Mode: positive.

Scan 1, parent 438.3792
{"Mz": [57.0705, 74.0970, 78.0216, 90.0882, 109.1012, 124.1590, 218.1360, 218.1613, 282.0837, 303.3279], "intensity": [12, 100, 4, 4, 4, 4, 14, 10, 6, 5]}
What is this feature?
Small ions: 74.0970 C4H12N+, 57.0705 C4H9+. No formula scored well. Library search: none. RT 575 s.

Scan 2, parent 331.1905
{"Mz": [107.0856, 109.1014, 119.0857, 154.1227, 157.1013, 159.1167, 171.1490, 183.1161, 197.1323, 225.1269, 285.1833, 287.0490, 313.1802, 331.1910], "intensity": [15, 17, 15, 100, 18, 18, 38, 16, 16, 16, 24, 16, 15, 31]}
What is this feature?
Ion formula C20H27O4+; adduct and structure open. RT 470 s.
Peak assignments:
  107.0856 C8H11+
  109.1014 C8H13+
  119.0857 C9H11+
  157.1013 C12H13+
  159.1167 C12H15+
  197.1323 C15H17+
  313.1802 C20H25O3+ (loss of H2O)
  331.1910 precursor

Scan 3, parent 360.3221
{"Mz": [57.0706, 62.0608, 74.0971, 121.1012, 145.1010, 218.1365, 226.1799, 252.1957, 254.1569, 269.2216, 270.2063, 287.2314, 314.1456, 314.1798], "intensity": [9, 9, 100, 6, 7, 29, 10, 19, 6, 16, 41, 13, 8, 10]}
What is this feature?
Small ions: 121.1012 C9H13+, 74.0971 C4H12N+. No formula scored well. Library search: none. RT 323 s.

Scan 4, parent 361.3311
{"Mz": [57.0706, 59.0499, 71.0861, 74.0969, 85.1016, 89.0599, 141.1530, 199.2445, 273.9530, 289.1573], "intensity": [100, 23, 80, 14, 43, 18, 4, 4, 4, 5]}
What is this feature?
[M+H]+ of C21H44O4; a weak lead is 1-[1-(1-dodecoxypropan-2-yloxy)propan-2-yloxy]propan-2-ol, CCCCCCCCCCCCOCC(C)OCC(C)OCC(C)O or something close to it. Likely class: Organooxygen compounds. RT 671 s.
Candidates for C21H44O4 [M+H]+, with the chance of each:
  1-[1-(1-dodecoxypropan-2-yloxy)propan-2-yloxy]propan-2-ol, CCCCCCCCCCCCOCC(C)OCC(C)OCC(C)O: 51%
  2-[2-(2-dodecoxypropoxy)propoxy]propan-1-ol, CCCCCCCCCCCCOC(C)COC(C)COC(C)CO: 8%
  not listed: 41%
Peak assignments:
  57.0706 C4H9+
  59.0499 C3H7O+
  71.0861 C5H11+
  85.1016 C6H13+

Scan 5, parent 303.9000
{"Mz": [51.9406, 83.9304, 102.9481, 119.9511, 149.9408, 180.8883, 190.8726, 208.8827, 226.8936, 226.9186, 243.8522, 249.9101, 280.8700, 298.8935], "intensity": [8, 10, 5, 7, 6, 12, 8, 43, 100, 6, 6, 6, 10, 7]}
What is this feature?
Likely inorganic or metal-containing ion. RT 841 s.

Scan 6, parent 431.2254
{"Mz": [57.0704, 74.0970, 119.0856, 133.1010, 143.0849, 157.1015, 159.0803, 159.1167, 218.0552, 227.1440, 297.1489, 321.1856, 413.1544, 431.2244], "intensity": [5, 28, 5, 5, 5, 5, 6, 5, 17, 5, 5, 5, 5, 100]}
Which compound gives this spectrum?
Small ions: 157.1015 C12H13+, 119.0856 C9H11+, 74.0970 C4H12N+, 57.0704 C4H9+. No formula scored well. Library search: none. RT 343 s.

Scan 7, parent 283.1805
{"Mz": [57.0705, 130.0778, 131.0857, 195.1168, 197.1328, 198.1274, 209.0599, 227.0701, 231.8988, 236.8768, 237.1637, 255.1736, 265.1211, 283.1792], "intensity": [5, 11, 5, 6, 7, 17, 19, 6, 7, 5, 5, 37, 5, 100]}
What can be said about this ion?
Small ions: 131.0857 C10H11+. No formula scored well. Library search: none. RT 519 s.

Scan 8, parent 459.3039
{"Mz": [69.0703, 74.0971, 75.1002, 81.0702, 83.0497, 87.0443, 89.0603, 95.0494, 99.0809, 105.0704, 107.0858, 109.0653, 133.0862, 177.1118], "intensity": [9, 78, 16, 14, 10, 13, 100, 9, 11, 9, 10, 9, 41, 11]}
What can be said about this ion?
Small ions: 133.0862 C6H13O3+, 109.0653 C7H9O+, 107.0858 C8H11+, 105.0704 C8H9+, 99.0809 C6H11O+, 95.0494 C6H7O+, 89.0603 C4H9O2+, 87.0443 C4H7O2+, 83.0497 C5H7O+, 81.0702 C6H9+, 74.0971 C4H12N+, 69.0703 C5H9+. Often a marker: 133.0862 (polyethylene glycol unit), 89.0603 (polyethylene glycol unit); isomers are possible. No formula scored well. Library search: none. RT 325 s.

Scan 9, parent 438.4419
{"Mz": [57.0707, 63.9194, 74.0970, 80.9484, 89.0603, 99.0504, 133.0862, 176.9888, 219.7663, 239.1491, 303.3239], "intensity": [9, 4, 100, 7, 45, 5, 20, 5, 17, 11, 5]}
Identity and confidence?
Small ions: 133.0862 C6H13O3+, 89.0603 C4H9O2+, 74.0970 C4H12N+. Often a marker: 133.0862 (polyethylene glycol unit), 89.0603 (polyethylene glycol unit); isomers are possible. No formula scored well. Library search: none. RT 676 s.

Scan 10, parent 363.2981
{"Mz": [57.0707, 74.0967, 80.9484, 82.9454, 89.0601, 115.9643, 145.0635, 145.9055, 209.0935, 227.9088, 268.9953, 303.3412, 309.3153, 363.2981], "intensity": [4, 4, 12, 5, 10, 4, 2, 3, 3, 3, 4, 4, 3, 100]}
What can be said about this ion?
Best ion formula, uncertain: C20H40N2NaO2+. Another ion of the same compound would help confirm this. RT 638 s.

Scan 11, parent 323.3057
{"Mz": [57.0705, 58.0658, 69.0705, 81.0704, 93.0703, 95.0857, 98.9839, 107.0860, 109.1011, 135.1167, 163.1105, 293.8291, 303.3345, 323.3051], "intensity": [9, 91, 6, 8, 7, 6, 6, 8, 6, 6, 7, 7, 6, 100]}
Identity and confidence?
Best ion formula, uncertain: C20H39N2O+. RT 579 s.
Peak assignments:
  57.0705 C4H9+
  58.0658 C3H8N+
  69.0705 C5H9+
  81.0704 C6H9+
  93.0703 C7H9+
  95.0857 C7H11+
  107.0860 C8H11+
  109.1011 C8H13+
  135.1167 C10H15+
  323.3051 precursor

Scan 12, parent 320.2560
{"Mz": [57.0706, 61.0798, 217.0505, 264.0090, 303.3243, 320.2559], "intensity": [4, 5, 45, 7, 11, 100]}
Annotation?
Ion formula C18H35NNaO2+; adduct and structure open. Another ion of the same compound would help confirm this. RT 611 s.

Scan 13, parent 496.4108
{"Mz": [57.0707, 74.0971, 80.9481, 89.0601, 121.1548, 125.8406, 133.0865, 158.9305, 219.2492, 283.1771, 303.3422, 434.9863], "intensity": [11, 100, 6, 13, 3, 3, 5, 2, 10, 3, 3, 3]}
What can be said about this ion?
Small ions: 89.0601 C4H9O2+, 74.0971 C4H12N+. Formula candidates: C28H54N3O4+, score 0.35. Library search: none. RT 625 s.

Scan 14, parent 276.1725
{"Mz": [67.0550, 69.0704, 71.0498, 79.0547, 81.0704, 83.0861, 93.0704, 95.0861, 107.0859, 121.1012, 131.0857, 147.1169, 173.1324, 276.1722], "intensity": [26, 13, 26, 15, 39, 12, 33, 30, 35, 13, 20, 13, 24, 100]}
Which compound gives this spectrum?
Small ions: 147.1169 C11H15+, 131.0857 C10H11+, 121.1012 C9H13+, 107.0859 C8H11+, 95.0861 C7H11+, 93.0704 C7H9+, 83.0861 C6H11+, 81.0704 C6H9+, 79.0547 C6H7+, 71.0498 C4H7O+, 69.0704 C5H9+. No formula scored well. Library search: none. RT 550 s.

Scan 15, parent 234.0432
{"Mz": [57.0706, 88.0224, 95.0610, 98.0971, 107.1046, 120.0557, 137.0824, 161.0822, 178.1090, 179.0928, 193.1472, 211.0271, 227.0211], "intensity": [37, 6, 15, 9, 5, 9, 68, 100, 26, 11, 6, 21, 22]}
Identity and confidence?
Small ions: 120.0557 C6H6N3+, 98.0971 C6H12N+, 95.0610 C5H7N2+. No formula scored well. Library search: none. RT 900 s.

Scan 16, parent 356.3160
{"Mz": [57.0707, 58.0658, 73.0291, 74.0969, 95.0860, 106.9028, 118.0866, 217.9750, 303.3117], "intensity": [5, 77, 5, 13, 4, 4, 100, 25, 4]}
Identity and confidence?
C21H42NO3+; most likely C21H41NO3 as [M+H]+. No structure assigned. RT 665 s.
Peak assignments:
  57.0707 C4H9+
  58.0658 C3H8N+
  73.0291 C3H5O2+
  74.0969 C4H12N+
  118.0866 C5H12NO2+

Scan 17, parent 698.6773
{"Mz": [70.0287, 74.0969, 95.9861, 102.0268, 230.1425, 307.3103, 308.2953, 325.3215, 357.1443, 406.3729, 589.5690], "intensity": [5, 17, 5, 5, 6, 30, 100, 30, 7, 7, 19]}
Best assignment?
Small ions: 74.0969 C4H12N+, 70.0287 C3H4NO+. No formula scored well. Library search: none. RT 708 s.

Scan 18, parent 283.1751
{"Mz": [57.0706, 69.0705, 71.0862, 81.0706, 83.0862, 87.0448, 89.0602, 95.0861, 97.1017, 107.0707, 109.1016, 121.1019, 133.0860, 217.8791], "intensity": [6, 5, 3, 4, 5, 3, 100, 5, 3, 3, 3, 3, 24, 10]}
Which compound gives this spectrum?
[M+H]+ of C12H26O7, probably Hexaethylene glycol, OCCOCCOCCOCCOCCOCCO. Likely class: Organooxygen compounds. RT 624 s.
Candidates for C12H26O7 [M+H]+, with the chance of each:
  Hexaethylene glycol, OCCOCCOCCOCCOCCOCCO: 90%
  not listed: 10%
Peak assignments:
  57.0706 C4H9+
  69.0705 C5H9+
  81.0706 C6H9+
  83.0862 C6H11+
  89.0602 C4H9O2+ (*CCOCCO)
  95.0861 C7H11+
  133.0860 C6H13O3+ (*CCOCCOCCO)

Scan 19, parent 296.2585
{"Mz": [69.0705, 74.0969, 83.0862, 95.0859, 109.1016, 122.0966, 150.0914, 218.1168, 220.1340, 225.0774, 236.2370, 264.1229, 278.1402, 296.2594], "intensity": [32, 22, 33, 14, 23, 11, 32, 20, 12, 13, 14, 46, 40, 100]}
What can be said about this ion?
Best ion formula, uncertain: C18H34NO2+. RT 384 s.
Peak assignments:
  69.0705 C5H9+
  74.0969 C4H12N+
  83.0862 C6H11+
  95.0859 C7H11+
  109.1016 C8H13+
  122.0966 C8H12N+
  150.0914 C9H12NO+
  236.2370 C16H30N+ (loss of C2H4O2)
  296.2594 precursor

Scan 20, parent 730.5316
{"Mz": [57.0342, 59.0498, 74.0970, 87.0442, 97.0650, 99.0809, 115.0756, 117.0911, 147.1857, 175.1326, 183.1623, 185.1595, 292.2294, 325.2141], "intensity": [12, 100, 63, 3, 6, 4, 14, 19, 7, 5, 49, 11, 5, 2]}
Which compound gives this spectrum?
Small ions: 117.0911 C6H13O2+, 115.0756 C6H11O2+, 97.0650 C6H9O+, 74.0970 C4H12N+. No formula scored well. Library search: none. RT 572 s.

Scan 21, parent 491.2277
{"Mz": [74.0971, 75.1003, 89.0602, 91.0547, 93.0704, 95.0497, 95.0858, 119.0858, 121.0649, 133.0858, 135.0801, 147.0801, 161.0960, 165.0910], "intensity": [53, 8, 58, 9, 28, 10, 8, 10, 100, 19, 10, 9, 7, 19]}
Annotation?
Best ion formula, uncertain: C26H35O9+. RT 375 s.
Peak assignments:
  89.0602 C4H9O2+
  91.0547 C7H7+
  93.0704 C7H9+
  95.0497 C6H7O+
  95.0858 C7H11+
  119.0858 C9H11+
  121.0649 C8H9O+
  133.0858 C6H13O3+
  135.0801 C9H11O+
  147.0801 C10H11O+
  161.0960 C11H13O+
  165.0910 C10H13O2+

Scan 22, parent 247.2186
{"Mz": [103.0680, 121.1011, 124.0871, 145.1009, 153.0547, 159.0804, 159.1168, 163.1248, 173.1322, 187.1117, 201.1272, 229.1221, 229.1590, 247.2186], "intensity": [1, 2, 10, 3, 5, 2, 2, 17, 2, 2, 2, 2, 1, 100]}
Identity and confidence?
Small ions: 159.1168 C12H15+, 121.1011 C9H13+. No formula scored well. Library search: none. RT 547 s.

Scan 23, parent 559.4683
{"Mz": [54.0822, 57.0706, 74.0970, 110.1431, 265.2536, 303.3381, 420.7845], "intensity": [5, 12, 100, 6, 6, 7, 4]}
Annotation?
Small ions: 74.0970 C4H12N+. Formula candidates: C31H63N2O6+, score 0.32. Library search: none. RT 646 s.

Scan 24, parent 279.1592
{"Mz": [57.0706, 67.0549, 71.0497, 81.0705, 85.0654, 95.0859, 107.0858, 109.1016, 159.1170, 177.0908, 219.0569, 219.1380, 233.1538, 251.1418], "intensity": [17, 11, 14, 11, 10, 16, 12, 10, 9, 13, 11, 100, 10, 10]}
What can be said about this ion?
C16H23O4+; most likely C16H22O4 as [M+H]+. No structure assigned. RT 560 s.
Candidates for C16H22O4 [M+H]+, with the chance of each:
  COC(=O)C1(C)CCCC2(C)C3=C(CCC12)C(=O)OC3: 6%
  CC1(C)CCCC2(C)C3C(=CCC12)C(=O)OC3OC=O: 6%
  Norbotrydialone acetate, CC(=O)OC1CC(C)C2=C3C1C(C)(C)CC3(C)OC2=O: 4%
  not listed: 84%
Peak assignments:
  57.0706 C4H9+
  67.0549 C5H7+
  71.0497 C4H7O+
  81.0705 C6H9+
  85.0654 C5H9O+
  95.0859 C7H11+
  107.0858 C8H11+
  109.1016 C8H13+
  159.1170 C12H15+
  177.0908 C11H13O2+
  219.1380 C14H19O2+ (loss of C2H4O2)
  233.1538 C15H21O2+ (loss of CH2O2)

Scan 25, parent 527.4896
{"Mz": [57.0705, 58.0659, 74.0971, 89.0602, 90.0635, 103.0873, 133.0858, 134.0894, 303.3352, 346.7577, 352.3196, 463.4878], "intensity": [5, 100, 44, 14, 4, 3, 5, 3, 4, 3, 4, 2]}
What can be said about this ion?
Small ions: 133.0858 C6H13O3+, 89.0602 C4H9O2+, 74.0971 C4H12N+. No formula scored well. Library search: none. RT 660 s.

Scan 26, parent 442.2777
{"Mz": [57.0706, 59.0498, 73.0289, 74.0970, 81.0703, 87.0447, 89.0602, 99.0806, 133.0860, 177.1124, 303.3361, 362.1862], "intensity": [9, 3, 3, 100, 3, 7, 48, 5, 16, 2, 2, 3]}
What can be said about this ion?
Small ions: 133.0860 C6H13O3+, 99.0806 C6H11O+, 89.0602 C4H9O2+, 87.0447 C4H7O2+, 74.0970 C4H12N+. Often a marker: 133.0860 (polyethylene glycol unit), 89.0602 (polyethylene glycol unit); isomers are possible. Formula candidates: C21H41NNaO7+, score 0.24. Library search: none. RT 329 s.

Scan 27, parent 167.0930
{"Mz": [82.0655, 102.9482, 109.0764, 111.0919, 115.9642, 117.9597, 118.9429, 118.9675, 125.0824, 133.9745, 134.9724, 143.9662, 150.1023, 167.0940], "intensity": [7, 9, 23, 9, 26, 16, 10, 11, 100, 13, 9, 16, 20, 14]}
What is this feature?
C7H11N4O+; most likely C7H10N4O as [M+H]+. No structure assigned. A better scan would help confirm this. RT 878 s.
Peak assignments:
  82.0655 C5H8N+ (loss of C2H3N3O)
  109.0764 C6H9N2+ (loss of CH2N2O)
  111.0919 C6H11N2+ (loss of CN2O)
  125.0824 C5H9N4+ (loss of C2H2O)
  167.0940 precursor

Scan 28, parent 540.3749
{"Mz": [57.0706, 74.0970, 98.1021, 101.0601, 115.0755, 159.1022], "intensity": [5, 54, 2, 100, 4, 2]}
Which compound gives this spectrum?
Formula candidates: C26H54NO10+, score 0.67. Under C26H54NO10+: assigned ions: 101.0601 C5H9O2+, 57.0706 C4H9+. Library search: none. RT 544 s.

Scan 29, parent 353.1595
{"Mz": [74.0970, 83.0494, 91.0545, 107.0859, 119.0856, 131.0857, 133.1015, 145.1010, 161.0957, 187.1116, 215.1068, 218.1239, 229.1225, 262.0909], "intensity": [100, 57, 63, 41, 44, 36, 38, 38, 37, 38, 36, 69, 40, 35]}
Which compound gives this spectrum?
Best ion formula, uncertain: C18H25O7+. RT 384 s.
Peak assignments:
  83.0494 C5H7O+
  91.0545 C7H7+
  107.0859 C8H11+
  119.0856 C9H11+
  131.0857 C10H11+
  133.1015 C10H13+
  145.1010 C11H13+
  161.0957 C11H13O+
  187.1116 C13H15O+
  215.1068 C14H15O2+
  229.1225 C15H17O2+

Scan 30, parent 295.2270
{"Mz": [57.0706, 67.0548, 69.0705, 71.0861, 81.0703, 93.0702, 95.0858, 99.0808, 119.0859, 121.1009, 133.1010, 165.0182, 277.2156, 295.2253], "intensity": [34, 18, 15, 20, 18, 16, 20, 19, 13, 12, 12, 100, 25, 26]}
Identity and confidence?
Ion formula C18H31O3+; adduct and structure open. RT 578 s.
Peak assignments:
  57.0706 C4H9+
  67.0548 C5H7+
  69.0705 C5H9+
  71.0861 C5H11+
  81.0703 C6H9+
  93.0702 C7H9+
  95.0858 C7H11+
  99.0808 C6H11O+
  119.0859 C9H11+
  121.1009 C9H13+
  133.1010 C10H13+
  295.2253 precursor

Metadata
Source given for the study: environmental samples
Instrument: Q Exactive
Preparation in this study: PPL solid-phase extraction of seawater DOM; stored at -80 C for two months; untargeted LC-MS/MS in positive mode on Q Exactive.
Setting: shipboard incubation experiment
Method: LC-MS/MS positive mode, Q Exactive
Material: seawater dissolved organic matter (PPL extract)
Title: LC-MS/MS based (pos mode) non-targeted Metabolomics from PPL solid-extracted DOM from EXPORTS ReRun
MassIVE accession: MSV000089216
